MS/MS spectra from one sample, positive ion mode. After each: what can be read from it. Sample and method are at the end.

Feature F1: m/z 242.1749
over 50%: m/z 181.1223 [C11H17O2+]
15 to 50%: m/z 111.0444 [C6H7O2+] 210.1488 [C12H20NO2+] 219.8746 242.1750 [C13H24NO3+ precursor]
up to 15%: m/z 62.0608 [C2H8NO+] 135.1170 [C10H15+] 145.1008 [C11H13+] 158.0495 163.1117 [C11H15O+] 182.1175 [C10H16NO2+] 200.0968 207.1386 [C13H19O2+] 224.1640 [C13H22NO2+]
Which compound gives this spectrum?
Best ion formula, uncertain: C13H24NO3+. This scan alone may not settle the call. (p = 0.89). Elutes at 391 s.

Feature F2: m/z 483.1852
over 50%: m/z 85.0654 [C5H9O+] 93.0705 [C7H9+] 133.1012 [C10H13+] 141.0732 331.1175 [C18H19O6+] 345.1334 [C19H21O6+] 355.1176 [C20H19O6+] 373.1277 387.1429 391.1387 [C20H23O8+] 405.1553 [C21H25O8+] 433.1494 [C22H25O9+] 451.1620 [C22H27O10+] 483.1830 [C23H31O11+ precursor]
Identity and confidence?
Best ion formula, uncertain: C23H31O11+. This ion alone may not settle the call. (p = 0.72). Elutes at 380 s.

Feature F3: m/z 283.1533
over 50%: m/z 185.0809 [C9H13O4+] 205.0862 [C12H13O3+] 205.1224 [C13H17O2+] 223.0963 [C12H15O4+] 251.0918 251.1279 [C14H19O4+] 265.1432 [C15H21O4+] 283.1534 [C15H23O5+ precursor]
15 to 50%: m/z 163.0754 [C10H11O2+] 191.0704 191.1066 [C12H15O2+] 209.0810 [C11H13O4+] 223.1329 [C13H19O3+] 233.1173 [C14H17O3+]
Best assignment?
Likely formula C15H22O5 ([M+H]+, ion C15H23O5+). (p = 0.76). Elutes at 371 s.

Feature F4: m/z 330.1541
over 50%: m/z 235.0965 [C13H15O4+] 253.1073 [C13H17O5+] 267.1230 [C14H19O5+] 281.1022 [C14H17O6+] 295.1178 [C15H19O6+] 298.1285 [C14H20NO6+] 313.1282 [C15H21O7+]
15 to 50%: m/z 69.0343 [C4H5O+] 193.0864 [C11H13O3+] 263.0916 [C14H15O5+] 263.1286 266.1033 [C13H16NO5+] 277.1438 295.1544
Which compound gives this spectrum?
Best ion formula, uncertain: C15H24NO7+. (p = 0.58). Elutes at 320 s.

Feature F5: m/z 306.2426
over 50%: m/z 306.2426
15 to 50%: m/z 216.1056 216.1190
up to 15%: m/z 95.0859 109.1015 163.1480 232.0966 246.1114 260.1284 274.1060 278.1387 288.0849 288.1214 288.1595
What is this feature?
Best ion formula, uncertain: C19H32NO2+. Elutes at 287 s.

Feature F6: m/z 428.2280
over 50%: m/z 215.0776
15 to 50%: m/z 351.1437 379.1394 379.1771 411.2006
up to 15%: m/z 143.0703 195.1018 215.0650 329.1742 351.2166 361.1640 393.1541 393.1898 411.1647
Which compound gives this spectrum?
Best ion formula, uncertain: C21H34NO8+. Elutes at 467 s.

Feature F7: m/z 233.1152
over 50%: m/z 233.1167 [C12H18NaO3+ precursor]
15 to 50%: m/z 135.0441 [C8H7O2+] 145.1012 [C11H13+] 173.0962 [C12H13O+] 205.1225 215.1068
up to 15%: m/z 159.0804 [C11H11O+] 159.1168 [C12H15+] 173.0596 173.1326 187.1117 191.1068 [C12H15O2+] 216.2228 216.2362
Best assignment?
Best ion formula, uncertain: C12H18NaO3+. This spectrum alone may not be enough to confirm it. (p = 0.82). Elutes at 471 s.

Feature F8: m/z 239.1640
over 50%: m/z 239.1642 [C14H23O3+ precursor]
15 to 50%: m/z 161.1325 [C12H17+] 179.1067 [C11H15O2+] 207.1380 [C13H19O2+] 215.2429 221.1537 [C14H21O2+]
up to 15%: m/z 95.0860 [C7H11+] 109.1015 [C8H13+] 121.1014 [C9H13+] 133.1013 [C10H13+] 151.0754 [C9H11O2+] 161.0962 [C11H13O+] 179.1431 [C12H19O+] 197.1535 [C12H21O2+]
Annotation?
Likely formula C14H22O3 ([M+H]+, ion C14H23O3+). (p = 0.82). Elutes at 504 s.

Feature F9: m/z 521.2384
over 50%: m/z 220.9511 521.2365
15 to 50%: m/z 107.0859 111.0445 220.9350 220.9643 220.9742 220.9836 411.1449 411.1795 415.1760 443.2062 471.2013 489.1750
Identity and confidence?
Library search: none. No formula scored well. By mass alone: 111.0445 C6H7O2+, 107.0859 C8H11+. Elutes at 477 s.

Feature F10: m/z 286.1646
over 50%: m/z 165.0911 [C10H13O2+] 214.8967 269.1386 [C14H21O5+]
15 to 50%: m/z 205.1224 [C13H17O2+] 209.0812 [C11H13O4+] 214.8837 226.1062 237.0758 240.1595 [C13H22NO3+] 251.1281 [C14H19O4+] 254.1024 268.1185 269.1026 286.1649 [C14H24NO5+ precursor]
What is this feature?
Best ion formula, uncertain: C14H24NO5+. (p = 0.78). Elutes at 281 s.

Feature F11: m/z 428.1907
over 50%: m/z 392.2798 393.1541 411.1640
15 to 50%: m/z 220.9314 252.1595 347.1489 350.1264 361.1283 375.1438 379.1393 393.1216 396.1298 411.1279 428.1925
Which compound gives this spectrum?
Best ion formula, uncertain: C20H30NO9+. Elutes at 305 s.

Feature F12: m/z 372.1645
over 50%: m/z 86.0970 199.1805
15 to 50%: m/z 146.1176 217.9325 227.1751 337.1281 [C17H21O7+] 355.1389 [C17H23O8+] 372.1648 [C17H26NO8+ precursor]
up to 15%: m/z 291.1230 [C16H19O5+] 309.1323 323.1128 [C16H19O7+] 340.1389 [C16H22NO7+] 354.1173 355.1028
Which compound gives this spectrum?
The ion is C17H26NO8+. This scan alone may not settle the call. (p = 0.97). Elutes at 282 s.

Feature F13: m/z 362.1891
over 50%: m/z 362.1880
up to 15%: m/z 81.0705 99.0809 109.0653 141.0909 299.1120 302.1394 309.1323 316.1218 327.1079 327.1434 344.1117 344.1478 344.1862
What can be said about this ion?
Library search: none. No formula scored well. By mass alone: 141.0909 C8H13O2+, 109.0653 C7H9O+, 99.0809 C6H11O+, 81.0705 C6H9+. Elutes at 282 s.

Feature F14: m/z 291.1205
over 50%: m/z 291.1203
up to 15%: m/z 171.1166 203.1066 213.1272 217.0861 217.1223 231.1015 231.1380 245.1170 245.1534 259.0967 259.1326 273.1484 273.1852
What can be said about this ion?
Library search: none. No formula scored well. Elutes at 465 s.

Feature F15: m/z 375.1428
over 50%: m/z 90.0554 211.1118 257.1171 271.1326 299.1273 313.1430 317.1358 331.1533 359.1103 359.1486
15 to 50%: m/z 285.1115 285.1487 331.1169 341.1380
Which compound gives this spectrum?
Reads as metal adduct ion. (p = 0.61). Elutes at 329 s.

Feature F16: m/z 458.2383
over 50%: m/z 331.1541 [C19H23O5+] 381.1542 [C19H25O8+] 409.1495 409.1858 [C21H29O8+] 417.1509
15 to 50%: m/z 270.2785 301.7049 349.1636 359.1505 [C20H23O6+] 377.1596 [C20H25O7+] 381.1890 391.1757 [C21H27O7+] 423.2021 [C22H31O8+] 441.1736
Annotation?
Best ion formula, uncertain: C22H36NO9+. (p = 0.87). Elutes at 495 s.

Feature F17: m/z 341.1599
over 50%: m/z 214.8268 214.8400 231.1016 [C14H15O3+] 249.1121 [C14H17O4+] 263.1278 [C15H19O4+] 309.1331 [C16H21O6+]
15 to 50%: m/z 189.0912 [C12H13O2+] 203.1067 [C13H15O2+] 221.1174 [C13H17O3+] 267.1227 [C14H19O5+] 277.1072 [C15H17O5+] 281.1382 [C15H21O5+] 291.1225 [C16H19O5+] 323.1484
Which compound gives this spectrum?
Likely formula C17H24O7 ([M+H]+, ion C17H25O7+). (p = 0.90). Elutes at 435 s.

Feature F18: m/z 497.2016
over 50%: m/z 107.0859 [C8H11+] 387.1442 [C21H23O7+] 401.1593 [C22H25O7+] 405.1542 [C21H25O8+] 419.1323 419.1702 [C22H27O8+] 447.1639 465.1771 [C23H29O10+] 497.2032 [C24H33O11+ precursor]
15 to 50%: m/z 299.0911 341.1380 345.1328 373.1281 447.2003
Best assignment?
Best ion formula, uncertain: C24H33O11+. (p = 0.81). Elutes at 418 s.

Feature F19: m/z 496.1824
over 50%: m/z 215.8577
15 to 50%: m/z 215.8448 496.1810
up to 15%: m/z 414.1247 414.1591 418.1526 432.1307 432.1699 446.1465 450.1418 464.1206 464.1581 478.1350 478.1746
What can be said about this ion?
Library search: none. No formula scored well. Losses from the precursor: CH4O to 464.1581, C2H6O to 450.1418. Elutes at 282 s.

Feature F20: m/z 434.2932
over 50%: m/z 152.0567 402.2686 [C21H40NO4S+]
15 to 50%: m/z 95.0862 [C7H11+] 134.0271 [C4H8NO2S+] 217.1953 [C16H25+] 218.0337 235.2061 [C16H27O+] 299.2581 [C18H35O3+]
up to 15%: m/z 69.0705 [C5H9+] 81.0705 [C6H9+] 136.0427 [C4H10NO2S+] 218.0472 402.1615 402.1904
Identity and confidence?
Best ion formula, uncertain: C22H44NO5S+. (p = 0.78). Elutes at 489 s.

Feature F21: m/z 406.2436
over 50%: m/z 137.0597 [C8H9O2+] 201.1122 [C10H17O4+]
15 to 50%: m/z 109.0653 [C7H9O+] 133.1013 [C10H13+] 151.0754 [C9H11O2+] 169.0861 [C9H13O3+] 179.1066 [C11H15O2+] 189.1125 [C9H17O4+] 193.1220 [C12H17O2+] 211.1329 [C12H19O3+] 220.9335 225.1488 [C13H21O3+] 229.1435 [C12H21O4+] 243.1587 [C13H23O4+]
Annotation?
Likely formula C19H32O8 ([M+NH4]+, ion C19H36NO8+). (p = 0.88). Elutes at 553 s.

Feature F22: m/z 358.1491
over 50%: m/z 214.1589 295.1171 323.1128 [C16H19O7+] 323.1485 326.1226 341.1230 [C16H21O8+] 358.1489 [C16H24NO8+ precursor]
15 to 50%: m/z 235.0962 [C13H15O4+] 263.0913 [C14H15O5+] 298.1274 305.1383 308.1128 [C15H18NO6+] 340.1388 [C16H22NO7+] 341.1588
Best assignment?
Best ion formula, uncertain: C16H24NO8+. (p = 0.78). Elutes at 278 s.

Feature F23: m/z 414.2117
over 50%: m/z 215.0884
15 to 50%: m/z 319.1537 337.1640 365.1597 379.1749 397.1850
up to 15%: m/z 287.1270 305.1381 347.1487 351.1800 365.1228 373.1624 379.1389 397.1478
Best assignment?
Best ion formula, uncertain: C20H32NO8+. Elutes at 452 s.

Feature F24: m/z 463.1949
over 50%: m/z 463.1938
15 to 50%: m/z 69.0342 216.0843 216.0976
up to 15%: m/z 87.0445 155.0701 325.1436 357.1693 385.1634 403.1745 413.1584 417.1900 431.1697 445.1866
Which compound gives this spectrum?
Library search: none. No formula scored well. Losses from the precursor: H2O to 445.1866, CH4O to 431.1697, CH2O2 to 417.1900, C2H4O2 to 403.1745. By mass alone: 155.0701 C8H11O3+, 87.0445 C4H7O2+. Elutes at 478 s.

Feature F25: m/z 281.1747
over 50%: m/z 215.2368 217.1222 [C14H17O2+] 249.1484 [C15H21O3+] 263.1637 [C16H23O3+] 281.1738 [C16H25O4+ precursor]
15 to 50%: m/z 161.0959 [C11H13O+] 171.1167 [C13H15+] 175.1116 [C12H15O+] 189.0909 189.1274 [C13H17O+] 203.1064 [C13H15O2+] 215.2501 221.1170 [C13H17O3+] 249.1120
Best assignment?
Likely formula C16H24O4 ([M+H]+, ion C16H25O4+). (p = 0.75). Elutes at 484 s.

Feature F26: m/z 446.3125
over 50%: m/z 136.0618 [C5H6N5+] 446.3126 [C24H40N5O3+ precursor]
up to 15%: m/z 217.1956 [C16H25+] 279.2317 [C18H31O2+]
Best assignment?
Best ion formula, uncertain: C24H40N5O3+. (p = 0.52). Elutes at 536 s.
Structure candidates for C24H39N5O3 [M+H]+, most likely first: COC(=O)CCCCCCCCCCCCCCCCC(=O)Nc1ncnc2nc[nH]c12 (in silico) 11%; other 89%

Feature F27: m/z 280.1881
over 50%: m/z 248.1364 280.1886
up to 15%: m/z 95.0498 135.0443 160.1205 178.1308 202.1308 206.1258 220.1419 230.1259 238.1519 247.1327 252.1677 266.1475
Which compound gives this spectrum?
The ion is C14H27NNaO3+. This ion alone may not settle the call. Elutes at 514 s.

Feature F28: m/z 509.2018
over 50%: m/z 220.0589 509.2006 [C25H33O11+ precursor]
15 to 50%: m/z 371.1120 399.1438 [C22H23O7+] 403.1391 [C21H23O8+] 413.1595 [C23H25O7+] 431.1334 [C22H23O9+] 431.1695 441.1538 445.1863 [C24H29O8+] 459.1658 [C24H27O9+] 473.1438 473.1808 [C25H29O9+] 491.1570
Best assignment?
Best ion formula, uncertain: C25H33O11+. (p = 0.86). Elutes at 372 s.

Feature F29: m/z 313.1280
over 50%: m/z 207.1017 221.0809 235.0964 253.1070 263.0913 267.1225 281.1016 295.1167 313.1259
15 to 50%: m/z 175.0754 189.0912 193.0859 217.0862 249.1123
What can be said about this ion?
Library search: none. No formula scored well. Losses from the precursor: CH4O to 281.1016, CH2O2 to 267.1225, C2H4O2 to 253.1070, CH2O2 + H2O to 249.1123. Elutes at 300 s.

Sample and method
Source given for the study: environmental samples
Preparation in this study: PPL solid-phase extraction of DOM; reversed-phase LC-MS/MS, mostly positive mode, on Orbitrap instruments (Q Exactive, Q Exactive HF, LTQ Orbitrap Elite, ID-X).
Material: algae extract 15% in marine DOM
Method: laboratory 8
Extract: PPL solid-phase extraction
Dataset: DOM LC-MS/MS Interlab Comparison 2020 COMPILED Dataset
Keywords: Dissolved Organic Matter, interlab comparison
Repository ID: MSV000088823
